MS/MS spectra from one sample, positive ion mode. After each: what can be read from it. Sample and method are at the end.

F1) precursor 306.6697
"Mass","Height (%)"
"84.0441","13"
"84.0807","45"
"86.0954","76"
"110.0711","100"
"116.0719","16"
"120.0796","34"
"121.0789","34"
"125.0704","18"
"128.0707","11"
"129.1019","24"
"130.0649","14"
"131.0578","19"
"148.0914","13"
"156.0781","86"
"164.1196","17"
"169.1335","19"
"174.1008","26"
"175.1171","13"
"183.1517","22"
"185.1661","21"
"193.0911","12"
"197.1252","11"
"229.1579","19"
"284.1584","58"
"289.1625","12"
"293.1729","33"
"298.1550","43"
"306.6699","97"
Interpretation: Low-mass fragments fit 86.0954 C5H12N+, 84.0807 C5H10N+. Formula: undetermined. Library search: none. RT 126 s.

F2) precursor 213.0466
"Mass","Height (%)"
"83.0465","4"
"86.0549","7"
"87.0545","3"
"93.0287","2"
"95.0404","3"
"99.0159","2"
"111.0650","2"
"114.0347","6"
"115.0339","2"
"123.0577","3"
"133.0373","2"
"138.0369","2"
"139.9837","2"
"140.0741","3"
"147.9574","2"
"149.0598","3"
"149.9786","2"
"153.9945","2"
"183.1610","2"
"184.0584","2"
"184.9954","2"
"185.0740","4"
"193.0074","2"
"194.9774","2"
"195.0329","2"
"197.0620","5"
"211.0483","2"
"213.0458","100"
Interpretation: Low-mass fragments fit 87.0545 C3H7N2O+. Formula: undetermined. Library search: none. RT 189 s.

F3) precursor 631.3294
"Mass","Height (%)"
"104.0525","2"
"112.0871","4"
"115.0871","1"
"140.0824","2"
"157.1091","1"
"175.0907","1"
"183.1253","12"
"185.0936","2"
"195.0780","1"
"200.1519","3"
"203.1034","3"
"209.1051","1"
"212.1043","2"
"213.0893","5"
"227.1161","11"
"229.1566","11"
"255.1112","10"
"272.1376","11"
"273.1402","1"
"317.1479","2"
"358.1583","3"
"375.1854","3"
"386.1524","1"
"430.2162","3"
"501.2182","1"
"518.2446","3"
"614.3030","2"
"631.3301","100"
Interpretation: Precursor loses NH3 to 614.3030. Low-mass fragments fit 115.0871 C5H11N2O+. Ranked ion formulas (unconfirmed): C39H43N4O4+, score 0.13; C26H51N2O15+, score 0.10. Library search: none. RT 134 s.

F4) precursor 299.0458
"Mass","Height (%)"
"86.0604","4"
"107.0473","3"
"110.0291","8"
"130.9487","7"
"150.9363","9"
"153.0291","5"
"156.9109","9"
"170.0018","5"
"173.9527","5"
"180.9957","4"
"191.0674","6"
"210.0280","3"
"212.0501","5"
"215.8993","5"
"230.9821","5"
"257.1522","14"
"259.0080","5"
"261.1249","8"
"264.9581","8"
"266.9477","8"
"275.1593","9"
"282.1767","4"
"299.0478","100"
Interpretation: Precursor loses C5H8 to 230.9821, C5H7NO3 to 170.0018. Low-mass fragments fit 86.0604 C4H8NO+. Formula: undetermined. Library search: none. RT 282 s.

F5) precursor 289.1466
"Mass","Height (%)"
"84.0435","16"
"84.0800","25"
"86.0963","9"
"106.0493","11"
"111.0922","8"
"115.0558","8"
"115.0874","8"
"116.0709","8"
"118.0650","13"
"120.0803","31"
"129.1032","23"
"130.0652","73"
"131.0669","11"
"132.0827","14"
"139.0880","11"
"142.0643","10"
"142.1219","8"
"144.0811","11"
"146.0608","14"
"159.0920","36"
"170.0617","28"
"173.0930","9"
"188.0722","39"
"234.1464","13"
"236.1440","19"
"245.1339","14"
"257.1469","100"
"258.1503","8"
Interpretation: Low-mass fragments fit 144.0811 C10H10N+, 130.0652 C9H8N+, 129.1032 C6H13N2O+, 118.0650 C8H8N+, 116.0709 C5H10NO2+, 115.0874 C5H11N2O+, 111.0922 C6H11N2+, 106.0493 C3H8NO3+, 86.0963 C5H12N+, 84.0800 C5H10N+. Formula: undetermined. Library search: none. RT 73 s.

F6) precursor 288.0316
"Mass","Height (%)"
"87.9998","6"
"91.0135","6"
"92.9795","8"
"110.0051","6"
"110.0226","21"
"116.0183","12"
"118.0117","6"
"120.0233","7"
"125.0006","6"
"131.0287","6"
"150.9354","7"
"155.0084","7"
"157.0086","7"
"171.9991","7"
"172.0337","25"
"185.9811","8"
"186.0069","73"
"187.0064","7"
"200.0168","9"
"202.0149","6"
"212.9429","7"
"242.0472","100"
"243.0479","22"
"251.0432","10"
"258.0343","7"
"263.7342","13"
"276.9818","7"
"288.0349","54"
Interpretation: Formula: undetermined. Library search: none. RT 214 s.

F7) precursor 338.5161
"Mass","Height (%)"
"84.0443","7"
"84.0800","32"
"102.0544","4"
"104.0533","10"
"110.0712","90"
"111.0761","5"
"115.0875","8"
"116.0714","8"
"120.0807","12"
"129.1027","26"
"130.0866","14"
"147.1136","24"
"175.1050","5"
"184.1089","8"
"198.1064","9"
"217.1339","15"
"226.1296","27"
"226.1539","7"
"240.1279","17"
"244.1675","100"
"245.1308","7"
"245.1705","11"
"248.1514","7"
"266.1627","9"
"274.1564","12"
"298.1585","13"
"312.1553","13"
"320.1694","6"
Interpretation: Low-mass fragments fit 120.0807 C8H10N+, 116.0714 C5H10NO2+, 115.0875 C5H11N2O+, 84.0800 C5H10N+, 84.0443 C4H6NO+. Formula: undetermined. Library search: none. RT 87 s.

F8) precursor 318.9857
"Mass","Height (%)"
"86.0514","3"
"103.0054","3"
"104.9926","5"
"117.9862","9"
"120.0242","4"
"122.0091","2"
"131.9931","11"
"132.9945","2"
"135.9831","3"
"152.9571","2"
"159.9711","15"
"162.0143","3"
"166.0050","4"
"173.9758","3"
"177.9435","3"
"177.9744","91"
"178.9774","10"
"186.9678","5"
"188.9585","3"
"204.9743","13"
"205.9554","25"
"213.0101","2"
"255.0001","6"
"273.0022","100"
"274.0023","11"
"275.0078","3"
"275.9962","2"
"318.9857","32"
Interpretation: Formula: undetermined. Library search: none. RT 173 s.

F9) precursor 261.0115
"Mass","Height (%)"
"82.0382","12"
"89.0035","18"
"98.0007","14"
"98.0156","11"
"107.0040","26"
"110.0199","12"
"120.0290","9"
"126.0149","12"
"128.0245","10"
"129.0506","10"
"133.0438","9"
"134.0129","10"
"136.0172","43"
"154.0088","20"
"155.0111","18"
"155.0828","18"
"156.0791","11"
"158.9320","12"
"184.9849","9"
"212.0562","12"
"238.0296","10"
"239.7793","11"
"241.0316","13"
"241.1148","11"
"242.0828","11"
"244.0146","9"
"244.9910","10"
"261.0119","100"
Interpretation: Low-mass fragments fit 82.0382 C3H4N3+. Formula: undetermined. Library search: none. RT 234 s.

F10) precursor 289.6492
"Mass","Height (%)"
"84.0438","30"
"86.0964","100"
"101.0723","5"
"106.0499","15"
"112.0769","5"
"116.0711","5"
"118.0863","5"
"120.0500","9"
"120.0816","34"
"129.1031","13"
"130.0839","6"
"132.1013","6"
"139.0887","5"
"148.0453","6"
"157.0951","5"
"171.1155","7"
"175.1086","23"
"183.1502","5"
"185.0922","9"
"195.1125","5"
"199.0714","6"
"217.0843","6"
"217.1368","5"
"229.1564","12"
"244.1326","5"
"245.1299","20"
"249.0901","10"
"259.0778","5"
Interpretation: Low-mass fragments fit 86.0964 C5H12N+. Formula: undetermined. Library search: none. RT 108 s.

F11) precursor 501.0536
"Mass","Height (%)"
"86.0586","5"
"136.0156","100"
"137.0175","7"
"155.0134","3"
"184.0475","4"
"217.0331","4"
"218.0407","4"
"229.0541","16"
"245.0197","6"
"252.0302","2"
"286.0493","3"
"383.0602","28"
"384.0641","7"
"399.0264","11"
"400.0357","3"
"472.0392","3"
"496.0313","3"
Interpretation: Formula: undetermined. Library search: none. RT 220 s.

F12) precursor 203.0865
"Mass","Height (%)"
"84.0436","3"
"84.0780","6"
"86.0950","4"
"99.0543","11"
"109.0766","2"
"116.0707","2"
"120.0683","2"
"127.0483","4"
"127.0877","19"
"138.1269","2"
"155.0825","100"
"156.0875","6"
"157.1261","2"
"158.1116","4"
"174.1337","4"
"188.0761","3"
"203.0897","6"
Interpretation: Ion C8H15N2O2S+, likely [M+H]+ of C8H14N2O2S; structure open. RT 60 s.
Possible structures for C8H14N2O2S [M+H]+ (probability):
- 3-methyl-6-(2-methylsulfanylethyl)piperazine-2,5-dione, CSCCC1NC(=O)C(C)NC1=O (in silico) 0.16
- something else 0.84
Peak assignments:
- 155.0825 = C7H11N2O2+ (CH4S lost)
- 127.0877 = C6H11N2O+ (C2H4OS lost)
- 99.0543 = C4H7N2O+
- 86.0950 = C5H12N+

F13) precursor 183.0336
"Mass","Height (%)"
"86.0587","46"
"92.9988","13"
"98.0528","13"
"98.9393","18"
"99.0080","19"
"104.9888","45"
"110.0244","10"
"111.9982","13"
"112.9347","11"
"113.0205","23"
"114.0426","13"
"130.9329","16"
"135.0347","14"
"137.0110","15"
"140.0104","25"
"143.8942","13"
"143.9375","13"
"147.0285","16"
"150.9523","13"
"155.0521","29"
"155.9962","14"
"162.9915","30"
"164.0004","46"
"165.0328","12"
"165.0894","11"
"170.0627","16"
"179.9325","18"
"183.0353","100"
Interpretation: Formula: undetermined. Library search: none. RT 232 s.

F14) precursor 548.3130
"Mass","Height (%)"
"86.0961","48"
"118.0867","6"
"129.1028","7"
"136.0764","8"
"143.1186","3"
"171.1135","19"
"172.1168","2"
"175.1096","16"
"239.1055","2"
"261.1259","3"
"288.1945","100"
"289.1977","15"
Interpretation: Low-mass fragments fit 118.0867 C5H12NO2+, 86.0961 C5H12N+. Formula: undetermined. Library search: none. RT 95 s.

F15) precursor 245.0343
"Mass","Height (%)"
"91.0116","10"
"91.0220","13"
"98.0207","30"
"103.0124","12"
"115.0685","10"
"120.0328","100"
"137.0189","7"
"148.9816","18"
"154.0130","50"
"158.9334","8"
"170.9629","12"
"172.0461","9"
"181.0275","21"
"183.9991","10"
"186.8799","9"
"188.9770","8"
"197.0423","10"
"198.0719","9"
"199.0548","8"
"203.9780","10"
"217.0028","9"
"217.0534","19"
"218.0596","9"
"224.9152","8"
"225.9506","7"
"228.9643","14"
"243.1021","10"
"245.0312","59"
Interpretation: Ranked ion formulas (unconfirmed): C7H9N4O4S+, score 0.26. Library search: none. RT 279 s.

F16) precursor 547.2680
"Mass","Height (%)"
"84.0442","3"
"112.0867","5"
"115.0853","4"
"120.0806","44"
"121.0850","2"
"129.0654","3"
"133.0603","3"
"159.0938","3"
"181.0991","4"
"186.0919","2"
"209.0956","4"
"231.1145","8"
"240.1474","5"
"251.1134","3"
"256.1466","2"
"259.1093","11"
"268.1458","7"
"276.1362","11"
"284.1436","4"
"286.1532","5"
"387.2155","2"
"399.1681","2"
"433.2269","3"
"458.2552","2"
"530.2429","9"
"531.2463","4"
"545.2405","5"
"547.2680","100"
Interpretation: Precursor loses NH3 to 530.2429. Low-mass fragments fit 120.0806 C8H10N+, 115.0853 C5H11N2O+. Ranked ion formulas (unconfirmed): C34H35N4O3+, score 0.14; C25H43N2O9S+, score 0.13. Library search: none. RT 69 s.

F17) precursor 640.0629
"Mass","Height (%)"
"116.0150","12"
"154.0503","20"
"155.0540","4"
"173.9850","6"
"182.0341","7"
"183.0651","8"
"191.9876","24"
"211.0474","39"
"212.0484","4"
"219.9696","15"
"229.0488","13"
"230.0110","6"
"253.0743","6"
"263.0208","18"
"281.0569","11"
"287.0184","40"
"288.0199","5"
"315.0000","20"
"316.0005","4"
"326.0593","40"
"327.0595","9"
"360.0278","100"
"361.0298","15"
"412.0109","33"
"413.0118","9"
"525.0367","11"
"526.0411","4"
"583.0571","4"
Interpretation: Ranked ion formulas (unconfirmed): C22H26NO17S2+, score 0.35. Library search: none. RT 199 s.

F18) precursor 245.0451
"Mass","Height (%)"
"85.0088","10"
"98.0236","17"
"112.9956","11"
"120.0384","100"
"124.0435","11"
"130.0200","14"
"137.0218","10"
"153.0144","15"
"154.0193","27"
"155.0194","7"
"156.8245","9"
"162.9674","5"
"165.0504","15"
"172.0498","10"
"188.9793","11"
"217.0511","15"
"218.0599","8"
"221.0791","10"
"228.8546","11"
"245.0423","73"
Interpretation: Precursor loses CO to 217.0511. Low-mass fragments fit 98.0236 C4H4NO2+. Formula: undetermined. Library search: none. RT 317 s.

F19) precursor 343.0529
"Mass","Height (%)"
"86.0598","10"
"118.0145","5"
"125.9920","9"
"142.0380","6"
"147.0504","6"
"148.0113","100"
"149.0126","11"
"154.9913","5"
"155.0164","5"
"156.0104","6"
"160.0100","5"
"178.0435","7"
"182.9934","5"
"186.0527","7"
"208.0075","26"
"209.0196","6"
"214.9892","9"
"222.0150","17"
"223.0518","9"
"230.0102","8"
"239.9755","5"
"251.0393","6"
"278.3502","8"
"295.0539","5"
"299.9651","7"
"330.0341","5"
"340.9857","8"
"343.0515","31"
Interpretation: Low-mass fragments fit 86.0598 C4H8NO+. Ranked ion formulas (unconfirmed): C12H15N4O4S2+, score 0.14. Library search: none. RT 220 s.

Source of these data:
Study organism: Escherichia coli
Mass spectrometer: maXis 4G
Study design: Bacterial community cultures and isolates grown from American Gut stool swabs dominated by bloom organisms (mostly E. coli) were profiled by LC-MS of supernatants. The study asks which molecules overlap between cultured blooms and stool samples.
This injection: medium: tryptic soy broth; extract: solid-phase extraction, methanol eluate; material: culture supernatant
Study: AMG Bloom Attack
Accession: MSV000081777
